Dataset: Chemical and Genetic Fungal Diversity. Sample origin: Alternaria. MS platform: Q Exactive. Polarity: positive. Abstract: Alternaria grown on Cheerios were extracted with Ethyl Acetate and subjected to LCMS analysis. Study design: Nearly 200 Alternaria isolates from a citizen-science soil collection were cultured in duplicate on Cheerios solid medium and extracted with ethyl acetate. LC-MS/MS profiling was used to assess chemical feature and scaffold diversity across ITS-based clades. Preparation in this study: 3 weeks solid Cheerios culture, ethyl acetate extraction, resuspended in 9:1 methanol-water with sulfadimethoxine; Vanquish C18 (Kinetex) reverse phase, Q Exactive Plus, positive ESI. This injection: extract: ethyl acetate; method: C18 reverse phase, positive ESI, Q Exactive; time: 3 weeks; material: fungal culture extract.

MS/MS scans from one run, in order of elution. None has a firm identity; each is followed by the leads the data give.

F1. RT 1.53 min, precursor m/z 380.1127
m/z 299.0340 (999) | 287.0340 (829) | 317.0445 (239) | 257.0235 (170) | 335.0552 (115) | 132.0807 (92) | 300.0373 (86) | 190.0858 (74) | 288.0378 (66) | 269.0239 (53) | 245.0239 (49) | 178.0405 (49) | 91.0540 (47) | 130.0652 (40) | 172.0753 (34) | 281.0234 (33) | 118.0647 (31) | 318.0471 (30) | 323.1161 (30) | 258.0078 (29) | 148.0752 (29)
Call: Mass differences fit C2H7N to 335.0552. Small ions: 132.0807 C9H10N+.

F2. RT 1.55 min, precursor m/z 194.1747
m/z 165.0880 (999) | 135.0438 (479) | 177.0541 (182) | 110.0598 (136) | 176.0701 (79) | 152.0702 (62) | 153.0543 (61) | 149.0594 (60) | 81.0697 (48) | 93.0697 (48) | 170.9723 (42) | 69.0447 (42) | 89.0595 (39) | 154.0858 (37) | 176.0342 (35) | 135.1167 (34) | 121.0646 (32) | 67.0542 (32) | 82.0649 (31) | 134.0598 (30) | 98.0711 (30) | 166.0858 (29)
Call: Unassigned.

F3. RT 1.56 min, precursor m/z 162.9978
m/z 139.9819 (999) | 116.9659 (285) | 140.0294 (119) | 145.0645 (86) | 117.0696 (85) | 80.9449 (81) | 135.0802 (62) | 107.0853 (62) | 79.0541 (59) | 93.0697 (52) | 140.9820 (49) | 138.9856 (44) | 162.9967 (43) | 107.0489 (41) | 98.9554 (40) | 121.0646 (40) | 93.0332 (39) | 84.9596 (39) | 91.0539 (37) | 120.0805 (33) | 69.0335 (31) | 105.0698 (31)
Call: Reads as inorganic or metal-containing ion. A better scan would help confirm this. (p = 0.78)

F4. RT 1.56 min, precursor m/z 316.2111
m/z 316.2109 (999) <precursor> | 102.0911 (976) <C5H12NO+> | 287.0341 (364) | 299.0340 (305) | 216.1225 (298) <C10H18NO4+> | 123.1165 (265) <C9H15+> | 257.0237 (160) | 116.1067 (145) <C6H14NO+> | 118.0648 (105) <C8H8N+> | 245.0236 (105) | 130.0648 (103) <C9H8N+> | 178.0415 (100) | 176.0918 (90) <C7H14NO4+> | 190.0860 (74) | 159.0649 (63) <C7H11O4+> | 81.0697 (61) <C6H9+> | 62.0601 (60) <C2H8NO+> | 148.0753 (59) <C9H10NO+> | 115.0387 (54) <C5H7O3+> | 269.0233 (39) | 128.1067 (37) | 84.0806 (37)
Call: [M+H]+ of C16H29NO5; a weak lead is COC(=O)CCC(=O)OCCN1C(C)(C)CC(O)CC1(C)C or something close to it. (p = 0.51).
Candidates for C16H29NO5 [M+H]+, with the chance of each: COC(=O)CCC(=O)OCCN1C(C)(C)CC(O)CC1(C)C (0.12); C=C(CC(=O)OC)OOCCN1C(C)(C)CC(O)CC1(C)C (0.03); not listed (0.85)

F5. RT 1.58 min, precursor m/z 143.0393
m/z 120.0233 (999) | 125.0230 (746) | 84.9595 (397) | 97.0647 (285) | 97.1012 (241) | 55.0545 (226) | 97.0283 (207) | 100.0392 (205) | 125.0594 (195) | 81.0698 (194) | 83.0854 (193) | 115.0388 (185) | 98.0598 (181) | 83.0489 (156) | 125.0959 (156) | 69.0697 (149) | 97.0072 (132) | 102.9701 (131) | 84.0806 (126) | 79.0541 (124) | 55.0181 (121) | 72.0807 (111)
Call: Small ions: 98.0598 C5H8NO+, 97.0647 C6H9O+, 83.0489 C5H7O+, 81.0698 C6H9+, 79.0541 C6H7+, 69.0697 C5H9+, 55.0545 C4H7+.

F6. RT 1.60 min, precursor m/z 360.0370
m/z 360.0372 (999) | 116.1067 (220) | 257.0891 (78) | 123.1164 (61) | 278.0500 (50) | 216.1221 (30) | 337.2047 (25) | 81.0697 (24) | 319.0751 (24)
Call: Candidate ion formulas, none certain: C12H17ClNNaO6P+ (score 0.15, explains 62%). Small ions: 123.1164 C9H15+, 116.1067 C6H14NO+, 81.0697 C6H9+.

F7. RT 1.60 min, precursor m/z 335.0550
m/z 287.0342 (999) <C12H13Cl2N2O2+ (loss of CH4O2)> | 299.0340 (940) <C13H13Cl2N2O2+ (loss of 2 H2O)> | 288.0530 (872) | 293.0576 (859) <C12H17Cl2NO3+•> | 270.0419 (776) | 257.0238 (328) <C11H11Cl2N2O+ (loss of C2H6O3)> | 311.0681 (243) | 294.0611 (241) | 289.0552 (202) | 245.0237 (193) <C10H11Cl2N2O+ (loss of C3H6O3)> | 130.0649 (183) <C9H8N+> | 271.0446 (173) | 178.0415 (166) <C10H9ClN+> | 118.0648 (128) <C8H8N+> | 190.0859 (123) <C11H12NO2+> | 158.9735 (114) | 269.0237 (109) <C12H11Cl2N2O+ (loss of CH6O3)> | 148.0752 (86) <C9H10NO+> | 300.0376 (79) | 252.0309 (79) | 172.0753 (71) <C11H10NO+> | 176.9844 (68)
Call: C13H17Cl2N2O4+; most likely C13H16Cl2N2O4 as [M+H]+. No structure assigned. Likely class: Benzene and substituted derivatives. (p = 0.88).
Candidates for C13H16Cl2N2O4 [M+H]+, with the chance of each: CC(=O)Nc1ccc(C(O)C(CO)NC(=O)C(Cl)Cl)cc1 (0.50); not listed (0.50)

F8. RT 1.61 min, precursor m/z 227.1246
m/z 165.0879 (999) <C6H9N6+ (loss of C2H6O2)> | 151.0723 (837) | 195.0985 (246) <C7H11N6O+ (loss of CH4O)> | 205.0151 (163) | 163.9398 (144) | 196.0100 (138) | 181.9503 (125) | 186.9557 (79) | 227.1231 (76) <precursor> | 167.0699 (75) | 74.9308 (74) | 90.9765 (62) | 146.9609 (59) | 181.0047 (56) | 110.0598 (55) | 128.9505 (50) | 197.1140 (47) <C7H13N6O+ (loss of CH2O)> | 163.1112 (42) | 95.0854 (35) | 173.0422 (34) | 209.1150 (34) | 172.0388 (32)
Call: Ion formula probably C8H15N6O2+. Another ion of the same compound would help confirm this. (p = 0.51)
